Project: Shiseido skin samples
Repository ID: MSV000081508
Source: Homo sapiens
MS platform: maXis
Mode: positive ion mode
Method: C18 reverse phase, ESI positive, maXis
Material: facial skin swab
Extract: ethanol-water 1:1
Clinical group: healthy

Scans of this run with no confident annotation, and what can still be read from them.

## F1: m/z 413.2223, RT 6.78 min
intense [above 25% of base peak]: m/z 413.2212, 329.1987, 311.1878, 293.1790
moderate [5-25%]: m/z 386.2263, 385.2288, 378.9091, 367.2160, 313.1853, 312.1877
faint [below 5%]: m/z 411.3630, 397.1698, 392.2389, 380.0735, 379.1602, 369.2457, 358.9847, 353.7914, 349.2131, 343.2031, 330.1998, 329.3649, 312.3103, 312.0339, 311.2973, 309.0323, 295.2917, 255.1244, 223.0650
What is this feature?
Formula candidates: C27H29N2O2+ (score 0.66, explains 70%); C19H33N4O4S+ (score 0.09, explains 73%). Top candidate: [M+H]+ of C27H28N2O2. Under C27H29N2O2+: assigned ions: 385.2288 C26H29N2O+, 367.2160 C26H27N2+, 343.2031 C25H27O+, 329.1987 C23H25N2+. Mass differences fit CO to 385.2288, CH2O2 to 367.2160.

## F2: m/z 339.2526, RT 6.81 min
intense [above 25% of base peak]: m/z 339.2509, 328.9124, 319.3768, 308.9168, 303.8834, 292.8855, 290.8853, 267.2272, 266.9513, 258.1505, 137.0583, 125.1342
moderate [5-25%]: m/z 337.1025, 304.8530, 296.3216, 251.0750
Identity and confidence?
The ion is C18H36NaO4+. Another ion of the same compound would help confirm this.

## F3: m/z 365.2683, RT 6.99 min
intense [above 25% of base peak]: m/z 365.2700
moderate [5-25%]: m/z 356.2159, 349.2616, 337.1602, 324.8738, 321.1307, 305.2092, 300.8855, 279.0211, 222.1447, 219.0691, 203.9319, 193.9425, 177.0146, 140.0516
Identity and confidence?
The ion is C20H38NaO4+. Another ion of the same compound would help confirm this.

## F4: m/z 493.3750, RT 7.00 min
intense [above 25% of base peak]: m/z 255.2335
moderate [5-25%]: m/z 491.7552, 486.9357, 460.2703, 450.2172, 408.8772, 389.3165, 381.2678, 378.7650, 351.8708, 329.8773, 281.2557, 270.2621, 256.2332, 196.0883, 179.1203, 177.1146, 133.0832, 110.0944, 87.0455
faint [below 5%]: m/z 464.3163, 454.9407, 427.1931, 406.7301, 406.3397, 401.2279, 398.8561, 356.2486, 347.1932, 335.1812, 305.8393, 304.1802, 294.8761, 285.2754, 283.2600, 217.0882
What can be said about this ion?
Tentatively CCCCCCCCCCCCCC(=O)OCCOCCOCCOCCOCCOCCO or a related isomer (C26H52O8, [M+H]+). Class: Fatty Acyls. This scan alone may not settle the call. Confidence 0.59.
Peak formulas, by exact mass: 87.0455 C4H7O2+; 255.2335 C16H31O2+
Structure candidates for C26H52O8 [M+H]+, most likely first: CCCCCCCCCCCCCC(=O)OCCOCCOCCOCCOCCOCCO: 59%; other: 41%

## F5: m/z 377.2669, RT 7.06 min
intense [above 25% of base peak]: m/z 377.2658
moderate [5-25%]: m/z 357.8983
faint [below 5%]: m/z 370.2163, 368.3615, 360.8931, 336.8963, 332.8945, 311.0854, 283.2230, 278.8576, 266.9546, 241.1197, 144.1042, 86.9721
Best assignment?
Best ion formula, uncertain: C21H38NaO4+. Another ion of the same compound would help confirm this.

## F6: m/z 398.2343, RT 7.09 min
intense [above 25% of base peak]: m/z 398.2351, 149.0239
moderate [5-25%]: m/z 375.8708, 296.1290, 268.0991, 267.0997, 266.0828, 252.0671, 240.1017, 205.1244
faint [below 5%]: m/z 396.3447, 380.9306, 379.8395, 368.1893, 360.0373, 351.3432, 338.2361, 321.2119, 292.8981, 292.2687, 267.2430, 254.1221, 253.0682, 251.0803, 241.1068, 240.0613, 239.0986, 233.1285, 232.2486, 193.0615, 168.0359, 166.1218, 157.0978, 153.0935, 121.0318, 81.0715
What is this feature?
Tentatively Diethylamino hydroxybenzoyl hexyl benzoate, CCCCCCOC(=O)c1ccccc1C(=O)c1ccc(N(CC)CC)cc1O (C24H31NO4, [M+H]+). Confidence 0.59.
Peak formulas, by exact mass: 81.0715 C6H9+; 149.0239 C8H5O3+; 166.1218 C10H16NO+; 205.1244 C13H17O2+; 240.1017 C15H14NO2+; 267.0997 C17H15O3+; 268.0991 C16H14NO3+; 296.1290 C18H18NO3+; 368.1893 C22H26NO4+ (loss of C2H6); 398.2351 precursor
Structure candidates for C24H31NO4 [M+H]+, most likely first: Diethylamino hydroxybenzoyl hexyl benzoate, CCCCCCOC(=O)c1ccccc1C(=O)c1ccc(N(CC)CC)cc1O: 59%; 2-[4-[ethyl(octyl)amino]-2-hydroxybenzoyl]benzoic acid, CCCCCCCCN(CC)c1ccc(C(=O)c2ccccc2C(=O)O)c(O)c1: 7%; CCN(CC)c1ccc(C(=O)c2ccccc2C(=O)OCC(C)(C)CC)c(O)c1: 4%; hexan-2-yl 2-[4-(diethylamino)-2-hydroxybenzoyl]benzoate, CCCCC(C)OC(=O)c1ccccc1C(=O)c1ccc(N(CC)CC)cc1O: 4%; 2-[4-(dipentylamino)-2-hydroxybenzoyl]benzoic acid, CCCCCN(CCCCC)c1ccc(C(=O)c2ccccc2C(=O)O)c(O)c1: 3%; other: 23%

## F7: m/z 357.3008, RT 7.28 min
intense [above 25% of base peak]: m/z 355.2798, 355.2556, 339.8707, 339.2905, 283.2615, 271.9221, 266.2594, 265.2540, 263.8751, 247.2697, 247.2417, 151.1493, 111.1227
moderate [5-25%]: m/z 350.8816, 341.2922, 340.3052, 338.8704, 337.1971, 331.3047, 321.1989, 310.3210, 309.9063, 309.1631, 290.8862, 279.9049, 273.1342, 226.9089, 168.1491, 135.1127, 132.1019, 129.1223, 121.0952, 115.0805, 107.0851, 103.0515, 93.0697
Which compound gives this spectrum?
Tentatively the lipid MG 18:1 (C21H40O4, [M+H]+). Some main peaks are unassigned, so the spectrum may be mixed.

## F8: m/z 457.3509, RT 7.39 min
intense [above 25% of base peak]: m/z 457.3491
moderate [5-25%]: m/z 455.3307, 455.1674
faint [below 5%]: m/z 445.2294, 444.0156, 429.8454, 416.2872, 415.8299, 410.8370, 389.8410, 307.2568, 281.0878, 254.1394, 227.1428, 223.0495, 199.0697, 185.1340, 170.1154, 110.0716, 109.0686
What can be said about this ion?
Best ion formula, uncertain: C26H49O6+. This scan alone may not settle the call.

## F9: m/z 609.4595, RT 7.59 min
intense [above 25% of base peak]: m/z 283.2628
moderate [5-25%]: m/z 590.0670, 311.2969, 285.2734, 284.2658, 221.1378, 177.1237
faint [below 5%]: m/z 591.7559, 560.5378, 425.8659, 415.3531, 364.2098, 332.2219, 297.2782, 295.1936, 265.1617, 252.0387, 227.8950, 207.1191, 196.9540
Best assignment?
Best ion formula, uncertain: C32H65O10+. Confidence 0.52.
Peak formulas, by exact mass: 221.1378 C10H21O5+; 283.2628 C18H35O2+; 295.1936 C17H27O4+; 297.2782 C19H37O2+; 311.2969 C20H39O2+
Structure candidates for C32H64O10 [M+H]+, most likely first: CCCCCCCCCCCCCCCC(=O)OCCOCCOCCOCCOCCOCCOCCOCCO: 14%; other: 86%

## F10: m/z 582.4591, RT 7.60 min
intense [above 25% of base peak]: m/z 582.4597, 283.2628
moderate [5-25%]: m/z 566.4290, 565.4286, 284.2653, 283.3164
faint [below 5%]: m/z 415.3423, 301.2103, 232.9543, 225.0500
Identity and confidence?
Likely CCCCCCCCCCCCCCCC(=O)OCCOCCOCCOCCOCCOCCOCCO or a close isomer (C30H60O9, [M+NH4]+). Class: Fatty Acyls. Confidence 0.71.
Peak formulas, by exact mass: 283.2628 C18H35O2+; 565.4286 C30H61O9+ (loss of NH3); 566.4290 C29H60NO9+ (loss of CH4); 582.4597 precursor
Structure candidates for C30H60O9 [M+NH4]+, most likely first: CCCCCCCCCCCCCCCC(=O)OCCOCCOCCOCCOCCOCCOCCO: 71%; other: 29%

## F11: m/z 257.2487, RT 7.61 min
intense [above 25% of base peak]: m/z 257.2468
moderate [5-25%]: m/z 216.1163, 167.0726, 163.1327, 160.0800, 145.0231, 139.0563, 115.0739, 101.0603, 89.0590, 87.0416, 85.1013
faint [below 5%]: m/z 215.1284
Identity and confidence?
Best ion formula, uncertain: C16H33O2+. This scan alone may not settle the call.

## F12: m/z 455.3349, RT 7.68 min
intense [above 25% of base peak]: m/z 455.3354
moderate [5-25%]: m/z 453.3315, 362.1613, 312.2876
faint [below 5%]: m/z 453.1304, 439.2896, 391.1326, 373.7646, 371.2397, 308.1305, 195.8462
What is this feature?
The ion is C24H48NaO6+. Another ion of the same compound would help confirm this.

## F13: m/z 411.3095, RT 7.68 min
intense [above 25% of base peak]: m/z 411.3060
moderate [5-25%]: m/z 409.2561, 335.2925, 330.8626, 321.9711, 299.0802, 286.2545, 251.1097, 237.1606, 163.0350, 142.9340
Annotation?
Best ion formula, uncertain: C24H43O5+. This scan alone may not settle the call.

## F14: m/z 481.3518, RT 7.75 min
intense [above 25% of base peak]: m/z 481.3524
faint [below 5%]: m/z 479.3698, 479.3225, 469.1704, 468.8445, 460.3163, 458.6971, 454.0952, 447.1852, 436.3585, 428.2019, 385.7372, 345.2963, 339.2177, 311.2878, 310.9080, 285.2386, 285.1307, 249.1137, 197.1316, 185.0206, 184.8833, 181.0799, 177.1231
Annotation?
The ion is C26H50NaO6+. Another ion of the same compound would help confirm this.

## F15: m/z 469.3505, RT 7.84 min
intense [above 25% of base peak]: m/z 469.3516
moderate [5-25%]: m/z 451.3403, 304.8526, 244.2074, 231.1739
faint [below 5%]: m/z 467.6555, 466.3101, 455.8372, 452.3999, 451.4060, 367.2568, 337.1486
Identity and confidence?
Mass differences fit H2O to 451.3403.
